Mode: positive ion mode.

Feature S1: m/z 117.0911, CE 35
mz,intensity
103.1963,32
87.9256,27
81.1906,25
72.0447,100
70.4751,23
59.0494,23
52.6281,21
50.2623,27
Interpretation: Ion C6H13O2+, likely [M+H]+ of C6H12O2; structure open. Some main peaks are unassigned, so the spectrum may be mixed. Retention 19.1 min.

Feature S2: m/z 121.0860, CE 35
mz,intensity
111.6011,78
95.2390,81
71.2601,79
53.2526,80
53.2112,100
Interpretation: Tentative composition C5H13O3+. This scan alone may not settle the call. Some main peaks are unassigned, so the spectrum may be mixed. Retention 19.1 min.

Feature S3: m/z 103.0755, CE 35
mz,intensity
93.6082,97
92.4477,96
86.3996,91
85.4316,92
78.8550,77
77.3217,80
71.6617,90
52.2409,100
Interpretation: The ion is C5H11O2+. This scan alone may not settle the call. Some main peaks are unassigned, so the spectrum may be mixed. Retention 19.1 min.

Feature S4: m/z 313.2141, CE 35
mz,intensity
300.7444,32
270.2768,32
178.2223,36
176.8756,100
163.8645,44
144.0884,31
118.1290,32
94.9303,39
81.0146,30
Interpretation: The ion is C16H34KO3+. Another ion of the same compound would help confirm this. Some main peaks are unassigned, so the spectrum may be mixed. Retention 19.1 min.

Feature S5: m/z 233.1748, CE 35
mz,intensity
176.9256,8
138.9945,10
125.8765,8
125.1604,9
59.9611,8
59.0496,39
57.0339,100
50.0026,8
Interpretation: Tentative composition C12H25O4+. Retention 19.2 min.
Structure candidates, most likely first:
Tetrapropylene glycol, CC(O)COC(C)COC(C)COC(C)CO as [M+H-H2O]+ (0.04)
CC=COC(C)COCC(C)OCC(C)O as [M+H]+ (in silico) (0.03)
3-[3-(3-prop-2-enoxypropoxy)propoxy]propan-1-ol, C=CCOCCCOCCCOCCCO as [M+H]+ (0.03)
other (0.90)
Peak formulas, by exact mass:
57.0339 C3H5O+
59.0496 C3H7O+

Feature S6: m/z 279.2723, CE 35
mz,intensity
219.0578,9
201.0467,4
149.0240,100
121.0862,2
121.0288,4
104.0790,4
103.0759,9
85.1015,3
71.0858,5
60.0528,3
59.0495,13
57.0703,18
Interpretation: The ion is C15H36NO3+. The selected precursor is its M+1 isotope peak. The spectrum may be mixed. Retention 19.2 min.

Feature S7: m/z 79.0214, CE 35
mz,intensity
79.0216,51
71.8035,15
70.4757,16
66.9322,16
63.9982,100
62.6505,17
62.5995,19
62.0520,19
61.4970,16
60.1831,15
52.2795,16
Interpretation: Tentatively Dimethyl sulfoxide, C[S+](C)[O-] (C2H6OS, [M+H]+). Retention 19.2 min.

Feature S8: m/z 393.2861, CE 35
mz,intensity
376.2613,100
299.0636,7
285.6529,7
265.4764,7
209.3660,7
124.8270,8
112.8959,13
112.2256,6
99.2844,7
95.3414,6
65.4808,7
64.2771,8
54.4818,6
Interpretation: The ion is C21H37N4O3+. Retention 19.2 min.
Peak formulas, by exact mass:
376.2613 C21H34N3O3+ loss of NH3

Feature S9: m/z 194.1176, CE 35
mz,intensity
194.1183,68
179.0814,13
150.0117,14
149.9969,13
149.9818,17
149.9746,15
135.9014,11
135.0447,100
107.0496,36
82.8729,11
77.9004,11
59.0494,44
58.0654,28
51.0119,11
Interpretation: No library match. No formula scored well. Mass differences fit C3H9N to 135.0447. Retention 19.2 min.

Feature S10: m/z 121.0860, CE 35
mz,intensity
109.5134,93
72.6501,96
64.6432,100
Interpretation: Tentative composition C5H13O3+. This scan alone may not settle the call. Some main peaks are unassigned, so the spectrum may be mixed. Retention 19.2 min.

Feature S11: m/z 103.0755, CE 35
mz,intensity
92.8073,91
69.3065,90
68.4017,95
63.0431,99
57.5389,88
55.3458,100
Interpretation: The ion is C5H11O2+. This scan alone may not settle the call. Some main peaks are unassigned, so the spectrum may be mixed. Retention 19.2 min.

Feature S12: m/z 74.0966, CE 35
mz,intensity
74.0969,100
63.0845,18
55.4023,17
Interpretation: The ion is C4H12N+. This scan alone may not settle the call. Retention 19.2 min.

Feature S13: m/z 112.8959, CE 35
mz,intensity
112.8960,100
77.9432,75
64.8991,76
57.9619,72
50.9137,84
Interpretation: Likely inorganic or metal-containing ion. Retention 19.2 min.

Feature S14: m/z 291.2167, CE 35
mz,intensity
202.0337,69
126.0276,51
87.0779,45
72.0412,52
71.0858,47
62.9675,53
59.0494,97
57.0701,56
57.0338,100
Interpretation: Tentative composition C15H31O5+. Retention 19.3 min.
Peak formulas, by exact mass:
57.0338 C3H5O+
57.0701 C4H9+
59.0494 C3H7O+
71.0858 C5H11+

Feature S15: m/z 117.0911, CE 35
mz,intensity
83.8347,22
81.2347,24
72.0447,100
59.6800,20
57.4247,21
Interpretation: The ion is C6H13O2+. This scan alone may not settle the call. Some main peaks are unassigned, so the spectrum may be mixed. Retention 19.3 min.

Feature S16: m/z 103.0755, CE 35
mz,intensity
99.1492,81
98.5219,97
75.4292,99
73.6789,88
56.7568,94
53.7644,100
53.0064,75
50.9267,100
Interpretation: The ion is C5H11O2+. This scan alone may not settle the call. Some main peaks are unassigned, so the spectrum may be mixed. Retention 19.3 min.

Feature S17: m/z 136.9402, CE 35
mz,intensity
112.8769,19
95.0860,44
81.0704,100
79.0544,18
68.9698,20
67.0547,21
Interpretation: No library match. No formula scored well. Retention 19.3 min.

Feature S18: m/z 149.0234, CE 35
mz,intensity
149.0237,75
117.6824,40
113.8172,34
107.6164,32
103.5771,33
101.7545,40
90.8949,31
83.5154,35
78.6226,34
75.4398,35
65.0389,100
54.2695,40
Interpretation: The ion is C8H5O3+. This scan alone may not settle the call. Some main peaks are unassigned, so the spectrum may be mixed. Retention 19.4 min.

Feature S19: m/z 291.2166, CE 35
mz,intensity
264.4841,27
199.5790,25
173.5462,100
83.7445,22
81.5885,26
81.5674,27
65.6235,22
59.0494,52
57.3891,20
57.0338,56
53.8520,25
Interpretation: The ion is C15H31O5+. This scan alone may not settle the call. Some main peaks are unassigned, so the spectrum may be mixed. Retention 19.4 min.

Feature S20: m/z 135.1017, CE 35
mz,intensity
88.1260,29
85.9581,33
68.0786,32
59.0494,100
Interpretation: Ion C6H15O3+, likely [M+H]+ of C6H14O3; structure open. Retention 19.4 min.
Structure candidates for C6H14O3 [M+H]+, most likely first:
1,2,6-Hexanetriol, OCCCCC(O)CO (0.38)
Diglyme, COCCOCCOC (0.15)
poly(propylene glycol) macromolecule, CC(O)COC(C)CO (0.09)
other (0.38)
Peak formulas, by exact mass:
59.0494 C3H7O+ loss of C3H8O2

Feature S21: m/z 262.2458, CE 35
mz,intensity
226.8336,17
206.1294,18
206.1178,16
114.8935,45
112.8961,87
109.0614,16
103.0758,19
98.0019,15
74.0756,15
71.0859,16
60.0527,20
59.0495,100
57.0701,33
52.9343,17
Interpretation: The ion is C15H33O3+. The selected precursor is its M+1 isotope peak. Retention 19.4 min.

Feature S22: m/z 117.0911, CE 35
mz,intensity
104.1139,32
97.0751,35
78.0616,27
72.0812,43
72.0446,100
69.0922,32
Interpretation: Ion C6H13O2+, likely [M+H]+ of C6H12O2; structure open. Some main peaks are unassigned, so the spectrum may be mixed. Retention 19.4 min.

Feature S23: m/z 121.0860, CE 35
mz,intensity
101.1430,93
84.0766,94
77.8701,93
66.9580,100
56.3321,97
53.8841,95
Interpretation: Tentative composition C5H13O3+. Some main peaks are unassigned, so the spectrum may be mixed. Retention 19.4 min.

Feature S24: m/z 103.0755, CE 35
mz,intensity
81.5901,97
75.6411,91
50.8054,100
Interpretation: The ion is C5H11O2+. This scan alone may not settle the call. Some main peaks are unassigned, so the spectrum may be mixed. Retention 19.4 min.

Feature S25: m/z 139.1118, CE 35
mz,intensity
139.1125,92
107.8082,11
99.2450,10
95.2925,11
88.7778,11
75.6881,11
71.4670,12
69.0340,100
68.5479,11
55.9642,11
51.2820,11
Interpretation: The ion is C9H15O+. This scan alone may not settle the call. Retention 19.4 min.
Structure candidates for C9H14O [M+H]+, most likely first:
Isophorone, CC1=CC(=O)CC(C)(C)C1 (0.33)
other (0.67)
Peak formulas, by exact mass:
69.0340 C4H5O+ loss of C5H10
139.1125 precursor

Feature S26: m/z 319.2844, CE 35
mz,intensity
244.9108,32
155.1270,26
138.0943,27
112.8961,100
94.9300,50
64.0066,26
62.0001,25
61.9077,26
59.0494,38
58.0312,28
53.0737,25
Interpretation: Tentative composition C18H39O4+. Another ion of the same compound would help confirm this. Some main peaks are unassigned, so the spectrum may be mixed. Retention 19.4 min.

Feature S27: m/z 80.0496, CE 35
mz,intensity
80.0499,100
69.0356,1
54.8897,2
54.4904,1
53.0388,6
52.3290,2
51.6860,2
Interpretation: The ion is C5H6N+. This scan alone may not settle the call. Retention 19.5 min.

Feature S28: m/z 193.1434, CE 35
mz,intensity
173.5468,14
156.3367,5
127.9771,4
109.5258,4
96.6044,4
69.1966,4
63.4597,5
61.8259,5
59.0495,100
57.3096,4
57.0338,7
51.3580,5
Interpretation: The ion is C9H21O4+. Retention 19.5 min.
Structure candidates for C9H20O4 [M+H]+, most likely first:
2-[2-(2-hydroxypropoxy)propoxy]propan-1-ol, CC(O)COC(C)COC(C)CO (0.30)
CC(CO)OCCCOCCCO (in silico) (0.03)
other (0.67)
Peak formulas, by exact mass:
57.0338 C3H5O+
59.0495 C3H7O+

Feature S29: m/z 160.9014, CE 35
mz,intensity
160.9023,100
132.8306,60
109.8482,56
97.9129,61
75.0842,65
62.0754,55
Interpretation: Likely inorganic or metal-containing ion. This scan alone may not settle the call. Retention 19.5 min.

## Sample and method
Organism: Vibrio cholerae
Acquired on: Thermo Fusion Orbitrap
This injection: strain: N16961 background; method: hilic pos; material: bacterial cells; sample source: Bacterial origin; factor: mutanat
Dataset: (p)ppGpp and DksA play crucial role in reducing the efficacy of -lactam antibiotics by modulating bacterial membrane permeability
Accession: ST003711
